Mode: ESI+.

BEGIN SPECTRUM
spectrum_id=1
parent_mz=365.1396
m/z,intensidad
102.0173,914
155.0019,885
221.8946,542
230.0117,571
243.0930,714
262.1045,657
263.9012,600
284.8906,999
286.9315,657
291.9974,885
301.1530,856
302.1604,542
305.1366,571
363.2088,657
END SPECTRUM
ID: Best ion formula, uncertain: C20H22NaO5+. Another ion of the same compound would help confirm this. Observed at 18 s.

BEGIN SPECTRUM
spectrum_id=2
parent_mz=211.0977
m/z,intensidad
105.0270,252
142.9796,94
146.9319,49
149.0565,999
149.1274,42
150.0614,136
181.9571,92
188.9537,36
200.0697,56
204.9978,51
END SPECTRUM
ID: The ion is C11H15O4+. A better scan would help confirm this. Much of the strong signal is not assigned to this ion. Observed at 37 s.

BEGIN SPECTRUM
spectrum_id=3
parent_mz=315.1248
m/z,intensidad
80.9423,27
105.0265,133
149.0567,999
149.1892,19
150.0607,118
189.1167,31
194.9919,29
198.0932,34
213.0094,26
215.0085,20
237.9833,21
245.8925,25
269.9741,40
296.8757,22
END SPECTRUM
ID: Best ion formula, uncertain: C18H19O5+. A better scan would help confirm this. Much of the strong signal is not assigned to this ion. Observed at 90 s.

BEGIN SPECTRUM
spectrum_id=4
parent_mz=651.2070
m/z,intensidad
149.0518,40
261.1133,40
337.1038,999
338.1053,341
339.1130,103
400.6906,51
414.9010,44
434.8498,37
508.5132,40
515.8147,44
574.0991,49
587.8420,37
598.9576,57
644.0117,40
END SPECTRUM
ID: Formula candidates: C34H35O13+ (score 0.15, explains 47%). Observed at 118 s.

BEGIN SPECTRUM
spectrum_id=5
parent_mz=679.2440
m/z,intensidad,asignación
212.1413,61,C15H18N+
316.9507,80,
337.1073,328,
338.0999,157,
365.1348,999,
366.1103,56,
368.1453,63,
400.8295,77,
432.0761,56,
489.2366,66,
522.0218,61,
591.1819,94,C32H27N6O4S+
592.5992,68,
645.0984,61,
END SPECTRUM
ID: Best ion formula, uncertain: C35H35N8O5S+. Observed at 168 s.
Structure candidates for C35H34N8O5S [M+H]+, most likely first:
[C-]#[N+]C(=Cc1cc2c(s1)-c1ccc(N(C)CCOC(=O)NCc3ccc(COc4nc(N)nc5nc[nH]c45)cc3)cc1C2(C)C)C(=O)OC (0.21)
COC(=O)C(C#N)=Cc1cc2c(s1)-c1ccc(N(C)CCOC(=O)NCc3ccc(COc4nc(N)nc5nc[nH]c45)cc3)cc1C2(C)C (0.05)
other (0.74)

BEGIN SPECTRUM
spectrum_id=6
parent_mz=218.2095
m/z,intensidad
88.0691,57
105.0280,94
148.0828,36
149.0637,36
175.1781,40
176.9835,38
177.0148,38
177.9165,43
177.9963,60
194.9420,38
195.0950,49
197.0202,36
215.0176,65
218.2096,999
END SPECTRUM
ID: Best ion formula, uncertain: C12H28NO2+. A better scan would help confirm this. Observed at 172 s.

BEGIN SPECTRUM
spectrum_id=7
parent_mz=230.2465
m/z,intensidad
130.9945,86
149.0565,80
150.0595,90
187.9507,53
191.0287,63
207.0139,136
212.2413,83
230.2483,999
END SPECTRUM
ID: Best ion formula, uncertain: C14H32NO+. A better scan would help confirm this. Observed at 226 s.

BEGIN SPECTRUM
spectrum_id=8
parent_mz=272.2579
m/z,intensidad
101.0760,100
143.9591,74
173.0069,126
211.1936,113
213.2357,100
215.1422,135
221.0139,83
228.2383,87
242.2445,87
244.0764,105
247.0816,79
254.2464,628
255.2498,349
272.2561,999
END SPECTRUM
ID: Best ion formula, uncertain: C16H34NO2+. Observed at 230 s.

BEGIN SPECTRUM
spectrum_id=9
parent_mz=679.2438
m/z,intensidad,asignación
188.0946,68,C6H14N5S+
283.0780,62,
335.1852,62,
336.1976,82,
337.1045,303,
338.1111,85,
365.1349,999,
366.1450,133,
367.9738,65,
391.0584,93,
578.5228,79,
578.6386,65,
645.9807,71,
648.5527,74,
END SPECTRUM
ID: Best ion formula, uncertain: C35H35N8O5S+. Observed at 284 s.
Structure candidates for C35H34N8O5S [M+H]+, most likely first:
[C-]#[N+]C(=Cc1cc2c(s1)-c1ccc(N(C)CCOC(=O)NCc3ccc(COc4nc(N)nc5nc[nH]c45)cc3)cc1C2(C)C)C(=O)OC (0.34)
COC(=O)C(C#N)=Cc1cc2c(s1)-c1ccc(N(C)CCOC(=O)NCc3ccc(COc4nc(N)nc5nc[nH]c45)cc3)cc1C2(C)C (0.05)
other (0.61)

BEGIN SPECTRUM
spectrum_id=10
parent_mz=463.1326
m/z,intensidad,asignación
149.0461,107,
223.0611,902,
224.0636,149,
225.0383,360,
226.0399,115,
281.0558,185,
283.0323,120,
297.0891,313,
299.0606,999,
300.0574,146,
355.0762,292,
356.0692,115,C20H13F3NS+
371.1001,206,
372.1060,130,C20H19FNO3S+
END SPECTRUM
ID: Best ion formula, uncertain: C23H22F3N2O3S+. A better scan would help confirm this. Observed at 304 s.

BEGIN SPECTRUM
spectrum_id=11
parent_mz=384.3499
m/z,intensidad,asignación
181.1924,62,C13H25+
226.2178,59,C14H28NO+
233.0769,57,
234.0369,49,
234.9654,49,
295.1577,75,
296.3337,51,
300.1510,49,
303.3168,62,
321.3166,304,C22H41O+
338.3424,999,C22H44NO+
339.3363,157,
339.3713,51,
382.4151,62,
END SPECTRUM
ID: The ion is C23H46NO3+. A better scan would help confirm this. Observed at 329 s.

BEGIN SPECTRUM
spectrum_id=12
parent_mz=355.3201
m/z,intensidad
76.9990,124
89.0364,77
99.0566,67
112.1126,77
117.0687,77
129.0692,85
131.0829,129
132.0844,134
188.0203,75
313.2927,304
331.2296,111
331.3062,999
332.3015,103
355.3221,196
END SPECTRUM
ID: Fragments with one fitting formula: 112.1126 C7H14N+, 99.0566 C4H7N2O+. Observed at 335 s.

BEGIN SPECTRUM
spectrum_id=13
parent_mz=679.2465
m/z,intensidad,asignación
162.9060,79,
186.1236,151,C8H16N3O2+
215.1552,135,
233.1753,63,
322.2133,65,
331.7222,67,
337.1041,396,
338.1059,221,
365.1347,999,
366.1373,324,
436.2722,61,
447.2837,95,
509.3805,65,
676.7908,83,
END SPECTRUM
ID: Best ion formula, uncertain: C35H35N8O5S+. Observed at 348 s.
Structure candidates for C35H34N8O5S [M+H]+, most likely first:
[C-]#[N+]C(=Cc1cc2c(s1)-c1ccc(N(C)CCOC(=O)NCc3ccc(COc4nc(N)nc5nc[nH]c45)cc3)cc1C2(C)C)C(=O)OC (0.29)
COC(=O)C(C#N)=Cc1cc2c(s1)-c1ccc(N(C)CCOC(=O)NCc3ccc(COc4nc(N)nc5nc[nH]c45)cc3)cc1C2(C)C (0.09)
other (0.62)

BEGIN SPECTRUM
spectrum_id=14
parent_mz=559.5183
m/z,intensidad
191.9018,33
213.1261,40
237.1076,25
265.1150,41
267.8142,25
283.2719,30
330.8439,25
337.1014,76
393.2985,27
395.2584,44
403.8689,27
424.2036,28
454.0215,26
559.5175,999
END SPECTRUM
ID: Best ion formula, uncertain: C34H68N2NaO2+. Another ion of the same compound would help confirm this. Observed at 359 s.

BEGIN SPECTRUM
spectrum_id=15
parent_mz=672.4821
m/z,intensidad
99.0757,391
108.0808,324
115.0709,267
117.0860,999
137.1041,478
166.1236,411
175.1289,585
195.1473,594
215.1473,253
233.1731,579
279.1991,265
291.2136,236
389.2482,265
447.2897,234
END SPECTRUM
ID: Fragments with one fitting formula: 166.1236 C10H16NO+, 108.0808 C7H10N+. Observed at 367 s.

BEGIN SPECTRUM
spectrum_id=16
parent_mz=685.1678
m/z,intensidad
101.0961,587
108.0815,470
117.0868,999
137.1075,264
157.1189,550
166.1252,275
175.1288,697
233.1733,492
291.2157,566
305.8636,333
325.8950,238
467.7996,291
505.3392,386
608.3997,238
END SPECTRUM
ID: Formula candidates: C29H40BrCl2N6O4+ (score 0.19, explains 74%). Fragments with one fitting formula: 137.1075 C8H13N2+, 108.0815 C7H10N+. Observed at 383 s.

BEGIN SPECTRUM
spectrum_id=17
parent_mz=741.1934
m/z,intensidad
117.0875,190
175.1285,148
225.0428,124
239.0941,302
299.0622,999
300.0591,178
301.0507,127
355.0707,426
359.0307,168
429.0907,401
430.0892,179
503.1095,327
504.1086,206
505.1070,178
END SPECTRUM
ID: Likely siloxane background ion. A better scan would help confirm this. Observed at 386 s.

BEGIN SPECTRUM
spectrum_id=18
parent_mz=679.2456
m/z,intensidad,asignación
108.0809,241,C7H10N+
117.0874,109,
175.1333,93,C9H19O3+
233.1767,96,
264.2768,89,
337.0689,89,
337.1047,485,
338.1034,187,
365.0947,100,
365.1374,999,
366.1410,239,
409.2762,91,
621.4189,91,
677.4681,93,
END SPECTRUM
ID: Best ion formula, uncertain: C35H35N8O5S+. Observed at 392 s.
Structure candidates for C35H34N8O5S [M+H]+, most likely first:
[C-]#[N+]C(=Cc1cc2c(s1)-c1ccc(N(C)CCOC(=O)NCc3ccc(COc4nc(N)nc5nc[nH]c45)cc3)cc1C2(C)C)C(=O)OC (0.21)
COC(=O)C(C#N)=Cc1cc2c(s1)-c1ccc(N(C)CCOC(=O)NCc3ccc(COc4nc(N)nc5nc[nH]c45)cc3)cc1C2(C)C (0.07)
other (0.72)

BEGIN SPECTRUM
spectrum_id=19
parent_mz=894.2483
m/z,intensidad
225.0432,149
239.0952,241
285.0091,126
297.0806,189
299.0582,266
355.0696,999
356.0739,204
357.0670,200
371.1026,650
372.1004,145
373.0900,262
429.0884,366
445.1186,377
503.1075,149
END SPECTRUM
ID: Likely siloxane background ion. A better scan would help confirm this. Observed at 410 s.

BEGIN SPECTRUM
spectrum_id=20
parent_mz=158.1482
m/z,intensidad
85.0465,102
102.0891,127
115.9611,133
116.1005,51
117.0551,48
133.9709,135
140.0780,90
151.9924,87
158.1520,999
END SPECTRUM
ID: Likely inorganic or metal-containing ion. A better scan would help confirm this. Observed at 415 s.

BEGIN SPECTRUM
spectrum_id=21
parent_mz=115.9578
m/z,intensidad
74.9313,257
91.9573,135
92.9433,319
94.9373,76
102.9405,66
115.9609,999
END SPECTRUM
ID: Likely inorganic or metal-containing ion. Observed at 430 s.

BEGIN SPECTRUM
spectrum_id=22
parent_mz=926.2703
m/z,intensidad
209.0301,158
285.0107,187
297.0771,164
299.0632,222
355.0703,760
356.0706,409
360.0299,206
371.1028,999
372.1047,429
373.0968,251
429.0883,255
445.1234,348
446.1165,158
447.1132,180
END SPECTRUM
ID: Likely siloxane background ion. A better scan would help confirm this. Observed at 436 s.

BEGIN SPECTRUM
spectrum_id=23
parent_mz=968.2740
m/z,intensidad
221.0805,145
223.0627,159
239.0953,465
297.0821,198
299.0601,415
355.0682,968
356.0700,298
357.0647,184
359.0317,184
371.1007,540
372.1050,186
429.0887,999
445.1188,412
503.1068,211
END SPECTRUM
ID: Likely siloxane background ion. Observed at 438 s.

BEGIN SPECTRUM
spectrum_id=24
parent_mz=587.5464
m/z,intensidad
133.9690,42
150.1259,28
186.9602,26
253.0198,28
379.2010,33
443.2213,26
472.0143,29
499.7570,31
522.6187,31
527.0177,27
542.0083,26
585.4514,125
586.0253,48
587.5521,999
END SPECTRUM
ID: The ion is C36H72N2NaO2+. Another ion of the same compound would help confirm this. Observed at 441 s.

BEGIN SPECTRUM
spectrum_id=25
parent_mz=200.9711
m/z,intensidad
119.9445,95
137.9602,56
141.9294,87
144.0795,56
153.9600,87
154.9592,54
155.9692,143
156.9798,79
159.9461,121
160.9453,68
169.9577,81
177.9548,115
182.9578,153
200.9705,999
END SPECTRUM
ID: Likely inorganic or metal-containing ion. A better scan would help confirm this. Observed at 446 s.

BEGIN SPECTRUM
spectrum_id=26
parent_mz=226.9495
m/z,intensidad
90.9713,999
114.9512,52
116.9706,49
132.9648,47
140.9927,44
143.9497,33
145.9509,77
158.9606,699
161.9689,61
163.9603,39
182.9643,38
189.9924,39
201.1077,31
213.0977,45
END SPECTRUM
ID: Likely salt cluster ion: C3H3O6Na4+. A better scan would help confirm this. Observed at 450 s.

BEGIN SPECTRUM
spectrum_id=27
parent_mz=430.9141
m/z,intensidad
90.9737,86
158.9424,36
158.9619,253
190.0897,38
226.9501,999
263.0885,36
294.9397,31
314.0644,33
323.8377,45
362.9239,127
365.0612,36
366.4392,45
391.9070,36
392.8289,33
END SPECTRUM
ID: Likely inorganic or metal-containing ion. Observed at 450 s.

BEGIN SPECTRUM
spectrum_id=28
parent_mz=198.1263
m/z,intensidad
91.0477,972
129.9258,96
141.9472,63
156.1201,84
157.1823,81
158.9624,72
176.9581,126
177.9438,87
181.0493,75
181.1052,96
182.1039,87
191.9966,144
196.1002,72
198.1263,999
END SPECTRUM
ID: The ion is C14H16N+. A better scan would help confirm this. Much of the strong signal is not assigned to this ion. Observed at 450 s.

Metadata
Acquired on: maXis
Run type: blank
Project: DrugMetabolism
